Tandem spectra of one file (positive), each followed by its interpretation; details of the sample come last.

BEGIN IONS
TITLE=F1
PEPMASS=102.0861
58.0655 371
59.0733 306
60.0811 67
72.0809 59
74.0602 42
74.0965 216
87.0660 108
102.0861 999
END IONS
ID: No confident match or formula. Retention 23.8 min.

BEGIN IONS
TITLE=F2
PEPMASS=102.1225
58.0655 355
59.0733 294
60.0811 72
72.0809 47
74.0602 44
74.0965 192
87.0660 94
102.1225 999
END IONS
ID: Unassigned. Retention 24.2 min.

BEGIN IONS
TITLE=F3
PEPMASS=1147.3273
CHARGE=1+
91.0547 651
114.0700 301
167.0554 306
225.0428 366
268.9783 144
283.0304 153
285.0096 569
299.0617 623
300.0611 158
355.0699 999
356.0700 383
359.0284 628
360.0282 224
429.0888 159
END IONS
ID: Reads as siloxane background ion. Retention 24.0 min.

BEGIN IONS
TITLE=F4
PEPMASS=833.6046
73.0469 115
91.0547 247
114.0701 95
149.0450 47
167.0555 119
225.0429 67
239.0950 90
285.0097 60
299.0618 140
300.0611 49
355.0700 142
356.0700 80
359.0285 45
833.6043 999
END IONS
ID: Reads as siloxane background ion. Retention 24.1 min.

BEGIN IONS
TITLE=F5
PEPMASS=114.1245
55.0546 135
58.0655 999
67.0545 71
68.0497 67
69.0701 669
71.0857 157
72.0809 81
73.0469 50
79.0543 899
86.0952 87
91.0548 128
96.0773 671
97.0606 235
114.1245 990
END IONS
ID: Not annotated. Retention 24.0 min.

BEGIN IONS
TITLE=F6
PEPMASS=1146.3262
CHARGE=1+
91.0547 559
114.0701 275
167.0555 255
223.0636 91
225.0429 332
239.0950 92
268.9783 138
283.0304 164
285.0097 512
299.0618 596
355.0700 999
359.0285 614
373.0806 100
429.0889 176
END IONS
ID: Reads as siloxane background ion. Retention 23.8 min.

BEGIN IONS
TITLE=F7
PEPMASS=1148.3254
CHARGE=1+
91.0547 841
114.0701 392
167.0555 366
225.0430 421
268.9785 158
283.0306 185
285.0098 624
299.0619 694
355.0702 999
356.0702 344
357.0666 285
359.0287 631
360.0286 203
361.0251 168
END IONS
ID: Reads as siloxane background ion. Retention 24.1 min.

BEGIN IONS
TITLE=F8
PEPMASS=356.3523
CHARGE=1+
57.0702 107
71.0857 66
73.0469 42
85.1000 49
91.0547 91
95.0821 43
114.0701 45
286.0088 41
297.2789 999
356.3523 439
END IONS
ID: The ion is C22H46NO2+. Retention 24.3 min.

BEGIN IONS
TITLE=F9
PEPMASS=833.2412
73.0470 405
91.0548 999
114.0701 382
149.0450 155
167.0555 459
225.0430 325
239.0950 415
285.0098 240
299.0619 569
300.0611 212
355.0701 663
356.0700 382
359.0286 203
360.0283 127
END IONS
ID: Reads as siloxane background ion. Retention 24.1 min.

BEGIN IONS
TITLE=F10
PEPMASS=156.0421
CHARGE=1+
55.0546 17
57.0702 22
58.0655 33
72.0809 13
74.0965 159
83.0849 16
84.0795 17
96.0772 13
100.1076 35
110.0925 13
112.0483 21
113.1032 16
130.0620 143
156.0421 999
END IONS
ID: Tentative composition C5H11KNO2+. The call may need more than this one scan. Retention 24.2 min.

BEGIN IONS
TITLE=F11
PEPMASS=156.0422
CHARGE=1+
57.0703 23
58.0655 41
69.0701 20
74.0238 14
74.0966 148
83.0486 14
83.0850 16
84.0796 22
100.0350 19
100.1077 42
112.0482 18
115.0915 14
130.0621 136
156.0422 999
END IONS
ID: Tentative composition C5H11KNO2+. The call may need more than this one scan. Retention 23.7 min.

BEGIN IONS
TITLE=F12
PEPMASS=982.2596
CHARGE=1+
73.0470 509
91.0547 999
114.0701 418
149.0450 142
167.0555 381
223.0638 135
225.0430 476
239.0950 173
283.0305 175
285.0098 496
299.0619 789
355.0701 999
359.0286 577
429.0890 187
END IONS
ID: Reads as siloxane background ion. Retention 23.9 min.

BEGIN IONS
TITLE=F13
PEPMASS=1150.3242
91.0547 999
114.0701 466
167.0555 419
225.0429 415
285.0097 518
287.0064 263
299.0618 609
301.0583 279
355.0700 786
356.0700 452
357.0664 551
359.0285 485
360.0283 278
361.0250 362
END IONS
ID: Reads as siloxane background ion. Retention 24.0 min.

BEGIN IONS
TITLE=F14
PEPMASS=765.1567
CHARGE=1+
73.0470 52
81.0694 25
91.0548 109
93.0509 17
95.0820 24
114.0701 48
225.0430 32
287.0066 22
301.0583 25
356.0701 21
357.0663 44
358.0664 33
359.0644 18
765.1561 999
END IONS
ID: By mass alone: 81.0694 C6H9+. Retention 24.6 min.

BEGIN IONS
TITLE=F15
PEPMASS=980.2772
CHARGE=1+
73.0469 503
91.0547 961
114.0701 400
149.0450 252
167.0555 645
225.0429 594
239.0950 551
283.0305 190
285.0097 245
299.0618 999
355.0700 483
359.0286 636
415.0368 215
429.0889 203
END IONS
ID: By mass alone: 167.0555 C6H7N4O2+, 149.0450 C6H5N4O+. Retention 24.5 min.

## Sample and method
Sample origin: Caenorhabditis elegans
Instrument: Q Exactive HF
Run details: method: positive ion mode; genotype: cest-33 mutant; material: spent medium (exo-metabolome)
Data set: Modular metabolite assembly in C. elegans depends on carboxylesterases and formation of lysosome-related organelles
Keywords: metabolomics, C. elegans, carboxylesterase, biosynthesis, Lysosome related organelles, Gut granules
